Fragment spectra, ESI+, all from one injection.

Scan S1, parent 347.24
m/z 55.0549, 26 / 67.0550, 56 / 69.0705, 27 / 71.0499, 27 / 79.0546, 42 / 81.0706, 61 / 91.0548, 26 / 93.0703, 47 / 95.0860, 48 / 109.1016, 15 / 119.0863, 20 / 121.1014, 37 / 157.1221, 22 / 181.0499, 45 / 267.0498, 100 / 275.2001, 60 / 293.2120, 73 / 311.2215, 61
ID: Small ions: 121.1014 C9H13+, 119.0863 C9H11+, 109.1016 C8H13+, 95.0860 C7H11+, 93.0703 C7H9+, 91.0548 C7H7+, 81.0706 C6H9+, 79.0546 C6H7+, 69.0705 C5H9+. Often a marker: 91.0548 (benzyl or tropylium); isomers are possible. No formula scored well. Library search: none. It comes off at 163 s.

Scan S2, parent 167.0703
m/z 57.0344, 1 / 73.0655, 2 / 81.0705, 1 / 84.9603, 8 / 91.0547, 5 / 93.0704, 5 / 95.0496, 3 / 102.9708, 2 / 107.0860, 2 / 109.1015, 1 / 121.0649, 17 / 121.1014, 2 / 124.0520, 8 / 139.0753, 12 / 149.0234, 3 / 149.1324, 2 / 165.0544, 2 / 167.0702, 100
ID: Small ions: 121.0649 C8H9O+, 107.0860 C8H11+, 95.0496 C6H7O+, 93.0704 C7H9+, 91.0547 C7H7+, 81.0705 C6H9+, 73.0655 C4H9O+. Often a marker: 91.0547 (benzyl or tropylium); isomers are possible. No formula scored well. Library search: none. It comes off at 164 s.

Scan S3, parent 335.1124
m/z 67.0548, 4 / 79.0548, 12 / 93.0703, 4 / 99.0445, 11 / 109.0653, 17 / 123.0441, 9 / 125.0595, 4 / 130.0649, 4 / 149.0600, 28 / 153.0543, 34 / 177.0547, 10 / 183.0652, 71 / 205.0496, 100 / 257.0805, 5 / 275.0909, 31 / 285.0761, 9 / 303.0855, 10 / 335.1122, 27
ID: Small ions: 123.0441 C7H7O2+, 109.0653 C7H9O+, 99.0445 C5H7O2+, 79.0548 C6H7+. No formula scored well. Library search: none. It comes off at 165 s.

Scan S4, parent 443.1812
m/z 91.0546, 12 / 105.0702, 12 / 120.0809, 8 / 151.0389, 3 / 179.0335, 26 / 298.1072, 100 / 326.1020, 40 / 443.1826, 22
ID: Small ions: 120.0809 C8H10N+, 105.0702 C8H9+, 91.0546 C7H7+. No formula scored well. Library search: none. It comes off at 167 s.

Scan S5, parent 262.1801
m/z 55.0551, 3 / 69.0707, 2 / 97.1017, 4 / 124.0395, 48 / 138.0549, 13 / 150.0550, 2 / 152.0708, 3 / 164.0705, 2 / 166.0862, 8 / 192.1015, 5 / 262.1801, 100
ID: Small ions: 152.0708 C8H10NO2+, 138.0549 C7H8NO2+, 124.0395 C6H6NO2+, 97.1017 C7H13+. No formula scored well. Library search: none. It comes off at 175 s.

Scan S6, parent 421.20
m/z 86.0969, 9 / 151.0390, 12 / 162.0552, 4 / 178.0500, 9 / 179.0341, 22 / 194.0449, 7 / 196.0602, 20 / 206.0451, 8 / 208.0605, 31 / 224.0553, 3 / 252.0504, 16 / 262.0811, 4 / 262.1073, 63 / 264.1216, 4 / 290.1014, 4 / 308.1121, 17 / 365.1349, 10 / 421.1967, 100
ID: Small ions: 151.0390 C8H7O3+, 86.0969 C5H12N+. No formula scored well. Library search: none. It comes off at 177 s.

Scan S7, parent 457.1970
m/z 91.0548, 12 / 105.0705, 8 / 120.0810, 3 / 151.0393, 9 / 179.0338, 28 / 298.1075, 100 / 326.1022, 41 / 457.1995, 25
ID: Small ions: 105.0705 C8H9+, 91.0548 C7H7+. No formula scored well. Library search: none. It comes off at 179 s.

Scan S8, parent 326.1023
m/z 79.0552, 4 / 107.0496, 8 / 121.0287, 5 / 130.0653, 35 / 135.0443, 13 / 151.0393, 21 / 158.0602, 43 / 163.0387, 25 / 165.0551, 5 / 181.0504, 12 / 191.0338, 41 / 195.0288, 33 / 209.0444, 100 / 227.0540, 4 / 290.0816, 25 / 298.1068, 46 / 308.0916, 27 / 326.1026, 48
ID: Small ions: 158.0602 C10H8NO+, 130.0653 C9H8N+, 107.0496 C7H7O+. Often a marker: 130.0653 (indole methylene); isomers are possible. No formula scored well. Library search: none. It comes off at 180 s.

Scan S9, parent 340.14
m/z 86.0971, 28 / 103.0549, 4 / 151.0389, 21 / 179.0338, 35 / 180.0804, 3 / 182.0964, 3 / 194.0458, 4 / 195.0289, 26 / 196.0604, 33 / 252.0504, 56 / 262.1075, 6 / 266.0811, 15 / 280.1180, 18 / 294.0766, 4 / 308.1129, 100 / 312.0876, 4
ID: Small ions: 151.0389 C8H7O3+, 86.0971 C5H12N+. Often a marker: 86.0971 (leucine or isoleucine immonium); isomers are possible. No formula scored well. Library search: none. It comes off at 182 s.

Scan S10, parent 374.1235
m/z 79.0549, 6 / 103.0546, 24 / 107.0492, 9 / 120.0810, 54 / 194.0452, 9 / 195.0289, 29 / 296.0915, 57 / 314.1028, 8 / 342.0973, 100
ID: Small ions: 120.0810 C8H10N+, 107.0492 C7H7O+, 103.0546 C8H7+. Often a marker: 120.0810 (phenylalanine immonium); isomers are possible. No formula scored well. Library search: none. It comes off at 183 s.

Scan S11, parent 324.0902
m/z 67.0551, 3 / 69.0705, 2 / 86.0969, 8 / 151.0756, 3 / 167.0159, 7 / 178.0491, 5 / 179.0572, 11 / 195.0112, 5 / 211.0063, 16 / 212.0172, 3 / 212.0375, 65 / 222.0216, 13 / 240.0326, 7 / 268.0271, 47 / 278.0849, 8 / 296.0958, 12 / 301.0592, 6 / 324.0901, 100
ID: Small ions: 86.0969 C5H12N+. No formula scored well. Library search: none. It comes off at 192 s.

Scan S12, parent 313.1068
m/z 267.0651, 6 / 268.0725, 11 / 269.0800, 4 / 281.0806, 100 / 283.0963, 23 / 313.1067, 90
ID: No formula scored well. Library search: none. It comes off at 195 s.

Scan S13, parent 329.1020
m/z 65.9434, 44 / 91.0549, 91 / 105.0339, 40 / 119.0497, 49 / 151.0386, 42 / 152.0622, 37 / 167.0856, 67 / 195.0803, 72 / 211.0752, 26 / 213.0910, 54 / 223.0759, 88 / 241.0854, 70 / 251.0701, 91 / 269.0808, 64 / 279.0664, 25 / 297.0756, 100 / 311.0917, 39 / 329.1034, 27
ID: Small ions: 91.0549 C7H7+. Often a marker: 91.0549 (benzyl or tropylium); isomers are possible. No formula scored well. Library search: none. It comes off at 198 s.

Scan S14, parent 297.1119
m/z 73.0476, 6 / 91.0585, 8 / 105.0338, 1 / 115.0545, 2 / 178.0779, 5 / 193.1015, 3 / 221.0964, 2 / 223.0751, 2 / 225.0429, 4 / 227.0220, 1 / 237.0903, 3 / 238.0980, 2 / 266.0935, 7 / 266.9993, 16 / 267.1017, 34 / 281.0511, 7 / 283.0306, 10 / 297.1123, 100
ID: Small ions: 115.0545 C9H7+. No formula scored well. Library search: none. It comes off at 198 s.

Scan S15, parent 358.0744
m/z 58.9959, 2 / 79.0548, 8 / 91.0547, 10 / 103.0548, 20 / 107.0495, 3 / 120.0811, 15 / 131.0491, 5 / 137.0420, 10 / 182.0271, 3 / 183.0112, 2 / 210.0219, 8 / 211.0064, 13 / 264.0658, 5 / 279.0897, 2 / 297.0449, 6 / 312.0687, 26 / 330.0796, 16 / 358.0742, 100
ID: Small ions: 131.0491 C9H7O+, 120.0811 C8H10N+, 107.0495 C7H7O+, 103.0548 C8H7+, 91.0547 C7H7+, 79.0548 C6H7+. Often a marker: 120.0811 (phenylalanine immonium), 91.0547 (benzyl or tropylium); isomers are possible. No formula scored well. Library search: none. It comes off at 209 s.

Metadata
Organism: Epicoccum nigrum
Mass spectrometer: Q Exactive Plus
Preparation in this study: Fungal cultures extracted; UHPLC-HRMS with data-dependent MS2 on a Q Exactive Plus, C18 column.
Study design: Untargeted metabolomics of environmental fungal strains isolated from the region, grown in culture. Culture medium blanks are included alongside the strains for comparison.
Method: UHPLC-HRMS ddMS2 C18 Q Exactive Plus
Project: environmental fungi dataset 01
